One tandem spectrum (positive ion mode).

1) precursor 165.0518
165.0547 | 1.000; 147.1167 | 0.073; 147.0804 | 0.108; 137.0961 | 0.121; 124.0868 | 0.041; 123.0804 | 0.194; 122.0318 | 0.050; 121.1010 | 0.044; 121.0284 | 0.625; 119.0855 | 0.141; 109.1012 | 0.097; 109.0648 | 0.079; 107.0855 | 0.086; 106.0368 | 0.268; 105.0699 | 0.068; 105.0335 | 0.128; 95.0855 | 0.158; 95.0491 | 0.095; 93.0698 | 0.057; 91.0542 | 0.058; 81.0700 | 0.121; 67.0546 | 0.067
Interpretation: Fragments with one fitting formula: 93.0698 C7H9+, 81.0700 C6H9+, 67.0546 C5H7+. RT = 196 s

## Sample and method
Organism or sample type: Homo sapiens
Acquired on: Q Exactive
Extract: ethanol-water (9:1)
Time: day 4
Material: oral cavity swab
Method: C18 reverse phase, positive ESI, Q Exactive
